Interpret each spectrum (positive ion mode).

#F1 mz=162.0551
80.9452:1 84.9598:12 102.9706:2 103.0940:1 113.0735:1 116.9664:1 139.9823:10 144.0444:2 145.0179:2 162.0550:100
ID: Probably not a sample metabolite as such: magnesium adduct ion, MgC3H12N3OS+. Elutes at 1.1 min.

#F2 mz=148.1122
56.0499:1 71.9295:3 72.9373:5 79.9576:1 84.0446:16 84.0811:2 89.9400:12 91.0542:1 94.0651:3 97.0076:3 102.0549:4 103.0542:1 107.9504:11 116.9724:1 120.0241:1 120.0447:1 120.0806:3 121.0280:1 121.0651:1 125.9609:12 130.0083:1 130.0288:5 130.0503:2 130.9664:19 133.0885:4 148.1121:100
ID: Ion formula probably C10H14N+. Another ion of the same compound would help confirm this. Elutes at 0.7 min.

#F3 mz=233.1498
56.0500:6[C3H6N+] 72.0649:4 74.0603:100[C3H8NO+] 84.9599:6 85.0844:6 86.0967:20[C5H12N+] 96.0446:8[C5H6NO+] 100.0760:4[C5H10NO+] 132.1021:25[C6H14NO2+] 137.0602:10[C8H9O2+ (C2H12N2O2 lost)] 187.1438:18[C9H19N2O2+ (CH2O2 lost)] 215.1388:5[C10H19N2O3+ (H2O lost)] 233.1484:5[C10H21N2O4+ (precursor)]
ID: C10H21N2O4+; most likely C10H20N2O4 as [M+H]+. No structure assigned. Class: Carboxylic acids and derivatives. Elutes at 0.6 min.
Ranked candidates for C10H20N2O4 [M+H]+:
  Threonylleucine, CC(C)CC(NC(=O)C(N)C(C)O)C(=O)O (0.30)
  Thr-Ile, CCC(C)C(NC(=O)C(N)C(C)O)C(=O)O (0.10)
  not listed (0.60)

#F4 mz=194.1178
58.0657:19[C3H8N+] 135.0441:65[C8H7O2+ (C3H9N lost)] 136.0476:3 194.1176:100[C11H16NO2+ (precursor)]
ID: [M]+ of C11H16NO2; best candidate, uncertain: (4-carboxyphenyl)methyl-trimethylazanium, C[N+](C)(C)Cc1ccc(C(=O)O)cc1. Elutes at 0.9 min.
Ranked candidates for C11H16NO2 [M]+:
  (4-carboxyphenyl)methyl-trimethylazanium, C[N+](C)(C)Cc1ccc(C(=O)O)cc1 (0.58)
  (3-carboxyphenyl)methyl-trimethylazanium, C[N+](C)(C)Cc1cccc(C(=O)O)c1 (0.06)
  not listed (0.36)

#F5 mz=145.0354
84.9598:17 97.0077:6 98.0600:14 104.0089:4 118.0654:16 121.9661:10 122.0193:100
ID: No confident formula. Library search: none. Elutes at 1.0 min.

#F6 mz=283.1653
55.0549:2[C4H7+] 62.0294:1 83.0605:16[C4H7N2+] 84.0808:1[C5H10N+] 101.0599:6[C5H9O2+] 136.9544:1 183.1130:21[C9H15N2O2+] 271.1097:2 283.1649:100[C14H23N2O4+ (precursor)]
ID: Ion formula probably C14H23N2O4+. Elutes at 1.0 min.
Ranked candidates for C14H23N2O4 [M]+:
  Cc1n(CCCCC(=O)O)cc[n+]1CCCCC(=O)O (in silico) (0.16)
  not listed (0.84)

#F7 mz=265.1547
66.9803:6 84.0813:6[C5H10N+] 101.0598:8[C5H9O2+] 105.0701:10[C8H9+] 128.8275:6 134.0958:6[C9H12N+] 164.1060:6 165.1026:23[C9H13N2O+] 182.1293:9 265.1549:100[C14H21N2O3+ (precursor)]
ID: Ion formula probably C14H21N2O3+. Elutes at 0.7 min.

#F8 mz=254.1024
55.0547:19[C4H7+] 69.8940:3 83.0498:4[C5H7O+] 83.9638:4 91.1004:4 101.0597:29[C5H9O2+] 105.0701:49[C8H9+] 112.0398:6[C5H6NO2+] 140.0343:91[C6H6NO3+] 146.0965:4 154.0498:100[C7H8NO3+] 218.1180:7 236.1277:67 254.1025:19[C12H16NO5+ (precursor)]
ID: C12H16NO5+; most likely C12H15NO5 as [M+H]+. No structure assigned. Elutes at 0.9 min.

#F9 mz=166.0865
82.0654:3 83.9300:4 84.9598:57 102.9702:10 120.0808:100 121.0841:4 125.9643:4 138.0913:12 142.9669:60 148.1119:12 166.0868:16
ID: Likely Phenylalanine, NC(Cc1ccccc1)C(=O)O (C9H11NO2, [M+H]+). Some main peaks are unassigned, so the spectrum may be mixed. Elutes at 0.6 min.

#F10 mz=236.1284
55.0547:12[C4H7+] 58.9179:5 83.0632:5 90.0809:5 101.0598:25[C5H9O2+] 105.0699:100[C8H9+] 125.1110:6 134.0963:12[C9H12N+] 137.1073:13 236.1279:84[C13H18NO3+ (precursor)]
ID: C13H18NO3+; most likely C13H17NO3 as [M+H]+. No structure assigned. Elutes at 0.8 min.

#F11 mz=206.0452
95.0596:2 97.0640:3 107.0493:14[C7H7O+ (C3HNO3 lost)] 108.0445:14[C6H6NO+ (C4H2O3 lost)] 131.0860:2 148.0762:6 160.0757:3 178.0506:4[C9H8NO3+ (CO lost)] 188.0710:3 206.0450:100[C10H8NO4+ (precursor)]
ID: C10H8NO4+; most likely C10H7NO4 as [M+H]+. No structure assigned. A better scan would help confirm this. Elutes at 0.6 min.
Ranked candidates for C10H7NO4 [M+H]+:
  xanthurenic acid, O=C(O)c1cc(O)c2cccc(O)c2n1 (0.21)
  6-hydroxykynurenic acid, O=C(O)c1cc(=O)c2cc(O)ccc2[nH]1 (0.06)
  (8-hydroxy-4-oxo-1H-quinolin-2-yl) formate, O=COc1cc(=O)c2cccc(O)c2[nH]1 (0.06)
  not listed (0.67)

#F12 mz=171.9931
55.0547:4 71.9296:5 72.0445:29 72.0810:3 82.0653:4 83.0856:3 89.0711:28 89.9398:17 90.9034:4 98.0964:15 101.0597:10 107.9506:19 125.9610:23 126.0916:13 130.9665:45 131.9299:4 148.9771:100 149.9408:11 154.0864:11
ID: Reads as inorganic or metal-containing ion. Elutes at 0.7 min.

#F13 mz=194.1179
58.0656:20[C3H8N+] 107.0490:3[C7H7O+ (C4H9NO lost)] 135.0441:63[C8H7O2+ (C3H9N lost)] 136.0470:3 149.0604:2 194.1176:100[C11H16NO2+ (precursor)]
ID: [M]+ of C11H16NO2; best candidate, uncertain: (4-carboxyphenyl)methyl-trimethylazanium, C[N+](C)(C)Cc1ccc(C(=O)O)cc1. Elutes at 0.6 min.
Ranked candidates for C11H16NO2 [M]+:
  (4-carboxyphenyl)methyl-trimethylazanium, C[N+](C)(C)Cc1ccc(C(=O)O)cc1 (0.57)
  (3-carboxyphenyl)methyl-trimethylazanium, C[N+](C)(C)Cc1cccc(C(=O)O)c1 (0.06)
  not listed (0.37)

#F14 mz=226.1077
55.0548:19[C4H7+] 59.0496:3 83.0492:9[C5H7O+] 90.9767:2 97.0285:3[C5H5O2+] 101.0598:30[C5H9O2+] 126.0550:68[C6H8NO2+] 129.0653:2 157.0609:27 178.9998:2 184.0049:3 202.0148:2 208.1086:2 226.1074:100[C11H16NO4+ (precursor)]
ID: Ion formula probably C11H16NO4+. Elutes at 1.1 min.
Ranked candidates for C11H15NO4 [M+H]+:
  5-(3-hydroxy-2-methyl-4-oxo-1-pyridinyl)pentanoic acid, Cc1c(O)c(=O)ccn1CCCCC(=O)O (0.35)
  not listed (0.65)

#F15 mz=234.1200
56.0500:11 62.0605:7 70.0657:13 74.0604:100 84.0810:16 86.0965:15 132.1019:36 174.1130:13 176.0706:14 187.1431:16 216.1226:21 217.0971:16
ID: By mass alone: 174.1130 C8H16NO3+, 132.1019 C6H14NO2+, 86.0965 C5H12N+, 84.0810 C5H10N+, 74.0604 C3H8NO+, 70.0657 C4H8N+, 62.0605 C2H8NO+, 56.0500 C3H6N+. Often a marker: 84.0810 (lysine or pipecolate immonium); isomers are possible. No confident formula. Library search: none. Elutes at 0.6 min.

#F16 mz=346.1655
90.0760:4 101.0595:5[C5H9O2+] 186.0914:7[C12H12NO+] 190.8578:5 225.1104:5 244.1203:5 246.1111:11 284.1284:6[C17H18NO3+ (C2H6O2 lost)] 285.1352:27[C17H19NO3+•] 346.1655:100[C19H24NO5+ (precursor)]
ID: Ion formula probably C19H24NO5+. A better scan would help confirm this. Elutes at 1.0 min.
Ranked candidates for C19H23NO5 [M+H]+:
  Tretoquinol, COc1cc(CC2NCCc3cc(O)c(O)cc32)cc(OC)c1OC (0.12)
  not listed (0.88)

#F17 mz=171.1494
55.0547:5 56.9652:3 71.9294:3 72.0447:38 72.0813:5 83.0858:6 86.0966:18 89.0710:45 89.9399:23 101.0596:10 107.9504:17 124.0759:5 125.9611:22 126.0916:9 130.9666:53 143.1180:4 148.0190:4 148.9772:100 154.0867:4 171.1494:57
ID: Ion formula probably C9H19N2O+. Some main peaks are unassigned, so the spectrum may be mixed. Elutes at 0.6 min.

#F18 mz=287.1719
51.0396:3 54.8944:3 59.0497:3 70.0656:6[C4H8N+] 72.0812:4[C4H10N+] 84.9241:4 86.0602:4 86.0965:6[C5H12N+] 87.0441:17[C4H7O2+] 102.0551:16[C4H8NO2+] 112.0750:5[C6H10NO+] 114.0663:6[C4H8N3O+] 158.0925:100[C6H12N3O2+] 187.0869:4[C11H11N2O+] 206.1171:6 269.1494:4
ID: Ion formula probably C12H23N4O4+. Another ion of the same compound would help confirm this. Elutes at 0.6 min.

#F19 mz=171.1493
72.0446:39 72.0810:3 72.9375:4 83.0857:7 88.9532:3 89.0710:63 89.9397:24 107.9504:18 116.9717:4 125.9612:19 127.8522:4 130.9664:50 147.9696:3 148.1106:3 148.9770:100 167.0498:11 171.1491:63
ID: Ion formula probably C9H19N2O+. Some main peaks are unassigned, so the spectrum may be mixed. Elutes at 1.1 min.

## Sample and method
Organism or sample type: Rattus
Mass spectrometer: Q Exactive
Preparation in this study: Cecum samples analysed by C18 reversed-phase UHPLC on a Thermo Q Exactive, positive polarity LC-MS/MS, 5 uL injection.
Material: cecum
Method: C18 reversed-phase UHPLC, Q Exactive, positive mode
Project: SEED - Rat Cecum
Tags: SEED, CMI, rat, cecum
MassIVE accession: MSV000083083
